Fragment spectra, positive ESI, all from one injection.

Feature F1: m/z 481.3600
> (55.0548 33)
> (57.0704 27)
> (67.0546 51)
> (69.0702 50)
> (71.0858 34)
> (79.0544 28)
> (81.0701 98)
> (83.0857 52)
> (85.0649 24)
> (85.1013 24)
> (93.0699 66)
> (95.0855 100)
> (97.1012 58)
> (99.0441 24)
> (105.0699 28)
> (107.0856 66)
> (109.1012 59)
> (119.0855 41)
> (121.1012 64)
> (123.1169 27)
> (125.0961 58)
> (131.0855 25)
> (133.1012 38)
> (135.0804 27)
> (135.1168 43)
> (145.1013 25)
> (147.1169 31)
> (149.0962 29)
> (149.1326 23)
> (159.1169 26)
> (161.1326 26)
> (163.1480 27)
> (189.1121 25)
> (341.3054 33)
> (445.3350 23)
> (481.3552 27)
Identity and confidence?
By mass alone: 163.1480 C12H19+, 161.1326 C12H17+, 159.1169 C12H15+, 149.1326 C11H17+, 131.0855 C10H11+, 123.1169 C9H15+, 119.0855 C9H11+, 109.1012 C8H13+, 107.0856 C8H11+, 105.0699 C8H9+, 97.1012 C7H13+, 95.0855 C7H11+, 93.0699 C7H9+, 85.1013 C6H13+, 83.0857 C6H11+, 81.0701 C6H9+, 79.0544 C6H7+, 71.0858 C5H11+, 69.0702 C5H9+, 67.0546 C5H7+, 57.0704 C4H9+, 55.0548 C4H7+. Tentative formulas, best first: C27H49N2O5+ (score 0.10, explains 100%). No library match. RT = 5.3 min

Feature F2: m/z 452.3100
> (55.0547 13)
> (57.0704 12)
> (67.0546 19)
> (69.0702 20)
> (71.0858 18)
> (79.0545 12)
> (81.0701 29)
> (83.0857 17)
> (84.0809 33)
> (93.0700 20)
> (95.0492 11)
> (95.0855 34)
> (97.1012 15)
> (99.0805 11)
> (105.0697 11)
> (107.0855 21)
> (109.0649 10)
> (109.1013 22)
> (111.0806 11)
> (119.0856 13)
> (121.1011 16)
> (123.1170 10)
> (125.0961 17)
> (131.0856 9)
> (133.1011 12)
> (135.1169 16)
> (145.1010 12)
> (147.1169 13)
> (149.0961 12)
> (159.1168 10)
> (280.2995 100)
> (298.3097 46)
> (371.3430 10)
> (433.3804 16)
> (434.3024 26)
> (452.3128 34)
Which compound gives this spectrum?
Tentative composition C22H47NO6P+. A better scan would help confirm this. Confidence 0.73. RT = 5.3 min.
Assigned peaks: 55.0547: C4H7+; 57.0704: C4H9+; 67.0546: C5H7+; 69.0702: C5H9+; 71.0858: C5H11+; 79.0545: C6H7+; 81.0701: C6H9+; 83.0857: C6H11+; 84.0809: C5H10N+; 93.0700: C7H9+; 95.0492: C6H7O+; 95.0855: C7H11+; 97.1012: C7H13+; 99.0805: C6H11O+; 105.0697: C8H9+; 107.0855: C8H11+; 109.0649: C7H9O+; 109.1013: C8H13+; 111.0806: C7H11O+; 119.0856: C9H11+; 123.1170: C9H15+; 131.0856: C10H11+; 149.0961: C10H13O+; 159.1168: C12H15+; 280.2995: C19H38N+; 298.3097: C19H40NO+; 434.3024: C22H45NO5P+ (H2O lost); 452.3128: C22H47NO6P+ precursor

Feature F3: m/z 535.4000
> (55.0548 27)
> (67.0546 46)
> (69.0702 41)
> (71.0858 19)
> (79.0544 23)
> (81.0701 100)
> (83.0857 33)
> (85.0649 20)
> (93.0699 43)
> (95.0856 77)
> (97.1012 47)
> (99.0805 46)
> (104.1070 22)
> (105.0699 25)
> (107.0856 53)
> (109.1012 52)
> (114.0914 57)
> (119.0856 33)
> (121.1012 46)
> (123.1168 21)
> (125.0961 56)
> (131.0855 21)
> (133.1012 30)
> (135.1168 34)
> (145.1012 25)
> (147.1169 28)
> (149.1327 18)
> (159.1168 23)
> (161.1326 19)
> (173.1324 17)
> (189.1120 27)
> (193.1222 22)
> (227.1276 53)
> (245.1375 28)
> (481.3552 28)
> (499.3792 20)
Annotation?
C32H55O6+; most likely C32H54O6 as [M+H]+. No structure assigned. Confidence 0.71. RT = 5.3 min.
Assigned peaks: 55.0548: C4H7+; 67.0546: C5H7+; 69.0702: C5H9+; 71.0858: C5H11+; 79.0544: C6H7+; 81.0701: C6H9+; 83.0857: C6H11+; 85.0649: C5H9O+; 93.0699: C7H9+; 95.0856: C7H11+; 97.1012: C7H13+; 99.0805: C6H11O+; 105.0699: C8H9+; 107.0856: C8H11+; 109.1012: C8H13+; 119.0856: C9H11+; 123.1168: C9H15+; 131.0855: C10H11+; 149.1327: C11H17+; 159.1168: C12H15+; 161.1326: C12H17+; 173.1324: C13H17+; 189.1120: C9H17O4+; 193.1222: C12H17O2+; 227.1276: C12H19O4+; 245.1375: C12H21O5+; 481.3552: C28H49O6+ (C4H6 lost); 499.3792: C32H51O4+ (2 H2O lost)
Ranked candidates for C32H54O6 [M+H]+: C=CC=CC(C)C1OC(=O)CCC=CC(C)C(O)CC(O)C=CC(C)C(O)C(C)CC(C)CCC(O)C1C, p=0.21; C=CC=CC(C)C(O)C(C)C1CCC(C)CC(C)C(O)C(C)C=CC(O)CC(O)C(C)C=CCCC(=O)O1, p=0.03; not listed, p=0.76

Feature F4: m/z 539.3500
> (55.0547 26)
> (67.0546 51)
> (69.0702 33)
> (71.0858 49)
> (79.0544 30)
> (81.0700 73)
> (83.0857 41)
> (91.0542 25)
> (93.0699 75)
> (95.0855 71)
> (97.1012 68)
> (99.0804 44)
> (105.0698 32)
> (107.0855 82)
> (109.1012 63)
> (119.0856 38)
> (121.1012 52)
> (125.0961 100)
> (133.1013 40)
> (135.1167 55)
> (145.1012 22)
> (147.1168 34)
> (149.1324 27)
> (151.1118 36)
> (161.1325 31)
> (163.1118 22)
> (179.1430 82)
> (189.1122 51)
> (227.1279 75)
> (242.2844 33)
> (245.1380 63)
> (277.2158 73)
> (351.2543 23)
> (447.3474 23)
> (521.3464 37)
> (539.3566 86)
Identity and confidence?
By mass alone: 161.1325 C12H17+, 149.1324 C11H17+, 119.0856 C9H11+, 109.1012 C8H13+, 107.0855 C8H11+, 105.0698 C8H9+, 97.1012 C7H13+, 95.0855 C7H11+, 93.0699 C7H9+, 91.0542 C7H7+, 83.0857 C6H11+, 81.0700 C6H9+, 79.0544 C6H7+, 71.0858 C5H11+, 69.0702 C5H9+, 67.0546 C5H7+, 55.0547 C4H7+. Tentative formulas, best first: C30H52O6P+ (score 0.40, explains 100%); C29H51N2O5S+ (score 0.25, explains 100%). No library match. RT = 5.3 min

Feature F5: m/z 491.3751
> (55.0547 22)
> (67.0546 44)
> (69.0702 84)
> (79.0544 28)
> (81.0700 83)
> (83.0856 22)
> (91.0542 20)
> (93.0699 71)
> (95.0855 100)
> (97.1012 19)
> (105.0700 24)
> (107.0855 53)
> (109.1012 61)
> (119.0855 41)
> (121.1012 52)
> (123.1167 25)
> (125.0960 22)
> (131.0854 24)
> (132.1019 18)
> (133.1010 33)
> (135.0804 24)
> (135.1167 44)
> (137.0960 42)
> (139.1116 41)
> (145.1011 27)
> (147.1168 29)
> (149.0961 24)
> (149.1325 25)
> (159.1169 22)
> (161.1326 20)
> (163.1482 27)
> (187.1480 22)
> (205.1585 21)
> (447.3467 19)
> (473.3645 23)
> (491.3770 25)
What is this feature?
Mass differences fit H2O to 473.3645. By mass alone: 163.1482 C12H19+, 161.1326 C12H17+, 159.1169 C12H15+, 149.1325 C11H17+, 131.0854 C10H11+, 123.1167 C9H15+, 119.0855 C9H11+, 109.1012 C8H13+, 107.0855 C8H11+, 105.0700 C8H9+, 97.1012 C7H13+, 95.0855 C7H11+, 93.0699 C7H9+, 91.0542 C7H7+, 83.0856 C6H11+, 81.0700 C6H9+, 79.0544 C6H7+, 69.0702 C5H9+, 67.0546 C5H7+, 55.0547 C4H7+. Tentative formulas, best first: C29H52N2O2P+ (score 0.10, explains 100%). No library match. RT = 5.3 min

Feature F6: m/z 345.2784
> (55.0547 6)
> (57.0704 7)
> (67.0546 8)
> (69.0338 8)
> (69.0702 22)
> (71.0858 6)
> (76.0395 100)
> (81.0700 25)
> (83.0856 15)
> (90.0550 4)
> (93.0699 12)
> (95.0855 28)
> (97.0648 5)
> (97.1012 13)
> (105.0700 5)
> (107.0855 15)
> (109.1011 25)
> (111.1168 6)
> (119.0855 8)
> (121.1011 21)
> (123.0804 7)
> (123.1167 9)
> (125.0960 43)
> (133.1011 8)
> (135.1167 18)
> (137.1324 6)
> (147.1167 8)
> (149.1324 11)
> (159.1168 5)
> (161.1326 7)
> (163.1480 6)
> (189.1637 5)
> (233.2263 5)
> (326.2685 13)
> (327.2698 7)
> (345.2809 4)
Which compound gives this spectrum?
By mass alone: 163.1480 C12H19+, 161.1326 C12H17+, 149.1324 C11H17+, 137.1324 C10H17+, 123.1167 C9H15+, 119.0855 C9H11+, 111.1168 C8H15+, 109.1011 C8H13+, 107.0855 C8H11+, 105.0700 C8H9+, 97.1012 C7H13+, 95.0855 C7H11+, 93.0699 C7H9+, 83.0856 C6H11+, 81.0700 C6H9+, 76.0395 C2H6NO2+, 71.0858 C5H11+, 69.0702 C5H9+, 67.0546 C5H7+, 57.0704 C4H9+, 55.0547 C4H7+. Formula: undetermined. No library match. RT = 5.4 min

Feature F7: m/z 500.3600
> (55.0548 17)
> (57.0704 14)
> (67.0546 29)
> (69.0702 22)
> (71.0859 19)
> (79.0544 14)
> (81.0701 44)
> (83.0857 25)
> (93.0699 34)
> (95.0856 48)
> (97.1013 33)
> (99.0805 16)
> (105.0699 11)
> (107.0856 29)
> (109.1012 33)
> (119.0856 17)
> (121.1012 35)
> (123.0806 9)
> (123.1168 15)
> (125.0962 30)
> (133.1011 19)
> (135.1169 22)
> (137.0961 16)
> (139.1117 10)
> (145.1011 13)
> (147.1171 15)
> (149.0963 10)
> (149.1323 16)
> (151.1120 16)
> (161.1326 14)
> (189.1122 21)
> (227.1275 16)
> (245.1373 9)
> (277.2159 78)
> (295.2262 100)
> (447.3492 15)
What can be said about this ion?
Tentative composition C27H50NO7+. A better scan would help confirm this. Confidence 0.74. RT = 5.4 min.
Assigned peaks: 55.0548: C4H7+; 57.0704: C4H9+; 67.0546: C5H7+; 69.0702: C5H9+; 71.0859: C5H11+; 79.0544: C6H7+; 81.0701: C6H9+; 83.0857: C6H11+; 93.0699: C7H9+; 95.0856: C7H11+; 97.1013: C7H13+; 99.0805: C6H11O+; 105.0699: C8H9+; 107.0856: C8H11+; 109.1012: C8H13+; 119.0856: C9H11+; 123.1168: C9H15+; 137.0961: C9H13O+; 139.1117: C9H15O+; 149.0963: C10H13O+; 149.1323: C11H17+; 151.1120: C10H15O+; 161.1326: C12H17+; 189.1122: C9H17O4+; 227.1275: C12H19O4+; 245.1373: C12H21O5+; 277.2159: C18H29O2+; 295.2262: C18H31O3+

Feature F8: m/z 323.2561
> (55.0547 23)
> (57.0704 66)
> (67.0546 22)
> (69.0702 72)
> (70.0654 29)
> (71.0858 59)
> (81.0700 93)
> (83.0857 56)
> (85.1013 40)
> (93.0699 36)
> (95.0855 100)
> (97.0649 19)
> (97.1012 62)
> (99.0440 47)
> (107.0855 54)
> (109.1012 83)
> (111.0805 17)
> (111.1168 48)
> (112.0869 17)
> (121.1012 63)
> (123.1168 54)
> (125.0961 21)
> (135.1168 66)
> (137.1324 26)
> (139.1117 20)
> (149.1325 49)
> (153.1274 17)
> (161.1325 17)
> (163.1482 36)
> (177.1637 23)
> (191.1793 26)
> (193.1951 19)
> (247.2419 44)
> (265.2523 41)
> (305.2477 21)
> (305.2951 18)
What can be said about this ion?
By mass alone: 163.1482 C12H19+, 161.1325 C12H17+, 149.1325 C11H17+, 137.1324 C10H17+, 123.1168 C9H15+, 111.1168 C8H15+, 109.1012 C8H13+, 107.0855 C8H11+, 97.1012 C7H13+, 95.0855 C7H11+, 93.0699 C7H9+, 85.1013 C6H13+, 83.0857 C6H11+, 81.0700 C6H9+, 71.0858 C5H11+, 70.0654 C4H8N+, 69.0702 C5H9+, 67.0546 C5H7+, 57.0704 C4H9+, 55.0547 C4H7+. Formula: undetermined. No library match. RT = 5.4 min

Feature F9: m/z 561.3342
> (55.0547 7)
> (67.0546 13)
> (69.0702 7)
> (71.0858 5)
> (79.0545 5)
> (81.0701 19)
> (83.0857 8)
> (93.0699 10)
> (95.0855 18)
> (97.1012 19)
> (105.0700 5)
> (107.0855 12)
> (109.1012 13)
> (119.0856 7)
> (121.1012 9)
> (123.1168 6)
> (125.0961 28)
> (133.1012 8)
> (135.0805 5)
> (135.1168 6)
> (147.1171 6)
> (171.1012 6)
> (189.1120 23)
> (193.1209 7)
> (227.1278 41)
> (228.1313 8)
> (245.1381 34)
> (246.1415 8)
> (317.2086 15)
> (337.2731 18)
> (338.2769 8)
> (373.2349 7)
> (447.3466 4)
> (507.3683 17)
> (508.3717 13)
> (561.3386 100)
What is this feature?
By mass alone: 123.1168 C9H15+, 119.0856 C9H11+, 109.1012 C8H13+, 107.0855 C8H11+, 105.0700 C8H9+, 97.1012 C7H13+, 95.0855 C7H11+, 93.0699 C7H9+, 83.0857 C6H11+, 81.0701 C6H9+, 79.0545 C6H7+, 71.0858 C5H11+, 69.0702 C5H9+, 67.0546 C5H7+, 55.0547 C4H7+. Formula: undetermined. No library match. RT = 5.4 min

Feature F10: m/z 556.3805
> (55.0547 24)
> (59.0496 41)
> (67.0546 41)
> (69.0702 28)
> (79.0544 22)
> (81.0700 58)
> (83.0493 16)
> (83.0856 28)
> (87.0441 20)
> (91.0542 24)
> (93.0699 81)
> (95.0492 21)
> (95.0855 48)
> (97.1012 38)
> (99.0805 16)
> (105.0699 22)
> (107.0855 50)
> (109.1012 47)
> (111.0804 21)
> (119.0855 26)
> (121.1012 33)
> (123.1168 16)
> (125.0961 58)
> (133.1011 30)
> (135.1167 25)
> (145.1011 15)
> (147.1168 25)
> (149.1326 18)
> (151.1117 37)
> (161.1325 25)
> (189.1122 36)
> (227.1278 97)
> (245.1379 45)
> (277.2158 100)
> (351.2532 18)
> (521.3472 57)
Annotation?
By mass alone: 161.1325 C12H17+, 149.1326 C11H17+, 123.1168 C9H15+, 119.0855 C9H11+, 109.1012 C8H13+, 107.0855 C8H11+, 105.0699 C8H9+, 97.1012 C7H13+, 95.0855 C7H11+, 93.0699 C7H9+, 91.0542 C7H7+, 87.0441 C4H7O2+, 83.0856 C6H11+, 81.0700 C6H9+, 79.0544 C6H7+, 69.0702 C5H9+, 67.0546 C5H7+, 59.0496 C3H7O+, 55.0547 C4H7+. Tentative formulas, best first: C30H54NO8+ (score 0.15, explains 100%). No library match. RT = 5.4 min

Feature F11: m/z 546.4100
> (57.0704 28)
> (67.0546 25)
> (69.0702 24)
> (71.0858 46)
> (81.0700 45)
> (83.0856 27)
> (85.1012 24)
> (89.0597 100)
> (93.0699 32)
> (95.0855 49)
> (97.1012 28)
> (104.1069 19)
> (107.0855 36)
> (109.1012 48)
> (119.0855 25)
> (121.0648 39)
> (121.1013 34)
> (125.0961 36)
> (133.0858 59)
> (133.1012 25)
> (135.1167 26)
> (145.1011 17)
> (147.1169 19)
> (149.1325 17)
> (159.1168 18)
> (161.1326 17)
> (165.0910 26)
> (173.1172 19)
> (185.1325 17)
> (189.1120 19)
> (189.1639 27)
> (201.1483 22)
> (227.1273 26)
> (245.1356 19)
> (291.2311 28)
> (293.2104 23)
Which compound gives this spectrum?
By mass alone: 161.1326 C12H17+, 159.1168 C12H15+, 149.1325 C11H17+, 119.0855 C9H11+, 109.1012 C8H13+, 107.0855 C8H11+, 104.1069 C5H14NO+, 97.1012 C7H13+, 95.0855 C7H11+, 93.0699 C7H9+, 89.0597 C4H9O2+, 85.1012 C6H13+, 83.0856 C6H11+, 81.0700 C6H9+, 71.0858 C5H11+, 69.0702 C5H9+, 67.0546 C5H7+, 57.0704 C4H9+. Formula: undetermined. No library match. RT = 5.4 min

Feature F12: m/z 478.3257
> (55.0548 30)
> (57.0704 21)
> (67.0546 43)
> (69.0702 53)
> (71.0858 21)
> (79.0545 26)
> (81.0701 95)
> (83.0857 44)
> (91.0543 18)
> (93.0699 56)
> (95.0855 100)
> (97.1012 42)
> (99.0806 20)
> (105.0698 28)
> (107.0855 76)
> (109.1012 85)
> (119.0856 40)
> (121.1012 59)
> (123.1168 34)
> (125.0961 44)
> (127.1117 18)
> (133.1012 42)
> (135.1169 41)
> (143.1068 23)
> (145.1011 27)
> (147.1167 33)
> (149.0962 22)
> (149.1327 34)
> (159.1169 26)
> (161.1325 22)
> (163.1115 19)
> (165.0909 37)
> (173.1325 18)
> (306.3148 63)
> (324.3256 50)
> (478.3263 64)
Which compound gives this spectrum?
By mass alone: 173.1325 C13H17+, 161.1325 C12H17+, 159.1169 C12H15+, 149.1327 C11H17+, 123.1168 C9H15+, 119.0856 C9H11+, 109.1012 C8H13+, 107.0855 C8H11+, 105.0698 C8H9+, 97.1012 C7H13+, 95.0855 C7H11+, 93.0699 C7H9+, 91.0543 C7H7+, 83.0857 C6H11+, 81.0701 C6H9+, 79.0545 C6H7+, 71.0858 C5H11+, 69.0702 C5H9+, 67.0546 C5H7+, 57.0704 C4H9+, 55.0548 C4H7+. Tentative formulas, best first: C24H49NO6P+ (score 0.49, explains 100%); C26H44N3O5+ (score 0.12, explains 100%). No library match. RT = 5.4 min

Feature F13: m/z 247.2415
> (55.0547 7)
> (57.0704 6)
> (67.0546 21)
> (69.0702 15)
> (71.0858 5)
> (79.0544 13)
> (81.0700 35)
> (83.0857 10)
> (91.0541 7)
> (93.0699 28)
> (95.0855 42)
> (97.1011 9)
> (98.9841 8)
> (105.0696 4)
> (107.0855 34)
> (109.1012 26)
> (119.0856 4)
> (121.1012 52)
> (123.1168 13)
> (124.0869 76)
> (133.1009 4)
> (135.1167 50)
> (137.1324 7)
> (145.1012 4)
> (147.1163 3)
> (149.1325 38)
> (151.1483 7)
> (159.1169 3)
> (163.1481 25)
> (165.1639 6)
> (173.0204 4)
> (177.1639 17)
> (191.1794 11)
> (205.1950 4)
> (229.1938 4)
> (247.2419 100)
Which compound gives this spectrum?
The ion is C18H31+. Confidence 1.00. RT = 5.4 min.
Assigned peaks: 55.0547: C4H7+; 57.0704: C4H9+; 67.0546: C5H7+; 69.0702: C5H9+; 71.0858: C5H11+; 79.0544: C6H7+; 81.0700: C6H9+; 83.0857: C6H11+; 91.0541: C7H7+; 93.0699: C7H9+; 95.0855: C7H11+; 97.1011: C7H13+; 105.0696: C8H9+; 107.0855: C8H11+; 109.1012: C8H13+; 119.0856: C9H11+; 123.1168: C9H15+; 137.1324: C10H17+; 149.1325: C11H17+ (C7H14 lost); 151.1483: C11H19+ (C7H12 lost); 163.1481: C12H19+ (C6H12 lost); 165.1639: C12H21+ (C6H10 lost); 177.1639: C13H21+ (C5H10 lost); 191.1794: C14H23+ (C4H8 lost); 205.1950: C15H25+ (C3H6 lost); 247.2419: C18H31+ precursor

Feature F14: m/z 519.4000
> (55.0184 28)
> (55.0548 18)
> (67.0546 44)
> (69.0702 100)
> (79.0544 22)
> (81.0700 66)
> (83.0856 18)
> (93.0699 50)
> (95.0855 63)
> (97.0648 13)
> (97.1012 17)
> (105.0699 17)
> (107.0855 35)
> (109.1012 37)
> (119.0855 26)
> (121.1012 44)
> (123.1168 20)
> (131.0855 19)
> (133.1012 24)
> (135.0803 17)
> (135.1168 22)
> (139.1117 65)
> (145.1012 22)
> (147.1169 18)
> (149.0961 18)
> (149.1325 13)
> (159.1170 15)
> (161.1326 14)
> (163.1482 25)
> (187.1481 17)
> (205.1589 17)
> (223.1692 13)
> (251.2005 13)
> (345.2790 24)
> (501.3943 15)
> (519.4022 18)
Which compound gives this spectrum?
C32H55O5+; most likely C32H54O5 as [M+H]+. No structure assigned. Confidence 0.74. RT = 5.4 min.
Assigned peaks: 55.0184: C3H3O+; 55.0548: C4H7+; 67.0546: C5H7+; 69.0702: C5H9+; 79.0544: C6H7+; 81.0700: C6H9+; 83.0856: C6H11+; 93.0699: C7H9+; 95.0855: C7H11+; 97.0648: C6H9O+; 97.1012: C7H13+; 105.0699: C8H9+; 107.0855: C8H11+; 109.1012: C8H13+; 119.0855: C9H11+; 123.1168: C9H15+; 131.0855: C10H11+; 135.0803: C9H11O+; 139.1117: C9H15O+; 149.0961: C10H13O+; 149.1325: C11H17+; 159.1170: C12H15+; 161.1326: C12H17+; 163.1482: C12H19+; 187.1481: C14H19+; 205.1589: C14H21O+; 223.1692: C14H23O2+; 251.2005: C16H27O2+; 345.2790: C23H37O2+; 501.3943: C32H53O4+ (H2O lost); 519.4022: C32H55O5+ precursor

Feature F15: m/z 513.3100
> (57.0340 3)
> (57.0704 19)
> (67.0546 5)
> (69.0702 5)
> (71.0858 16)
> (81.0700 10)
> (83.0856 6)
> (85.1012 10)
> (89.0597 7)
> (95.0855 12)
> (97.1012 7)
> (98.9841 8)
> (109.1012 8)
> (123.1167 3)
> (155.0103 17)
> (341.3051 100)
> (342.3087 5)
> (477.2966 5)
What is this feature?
By mass alone: 109.1012 C8H13+, 97.1012 C7H13+, 95.0855 C7H11+, 89.0597 C4H9O2+, 85.1012 C6H13+, 83.0856 C6H11+, 81.0700 C6H9+, 71.0858 C5H11+, 69.0702 C5H9+, 57.0704 C4H9+. Tentative formulas, best first: C24H51O7P2+ (score 0.10, explains 96%). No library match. RT = 5.5 min

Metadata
Sample origin: Homo sapiens
Instrument: Q Exactive
Preparation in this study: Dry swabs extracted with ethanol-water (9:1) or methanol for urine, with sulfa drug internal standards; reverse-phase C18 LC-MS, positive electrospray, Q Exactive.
Sample: material: feces; method: C18 positive ESI, Q Exactive; extract: ethanol-water (9:1); clinical group: healthy
Project: Amerindians UrbanizationGradient
Tags: feces, urine, skin, urban
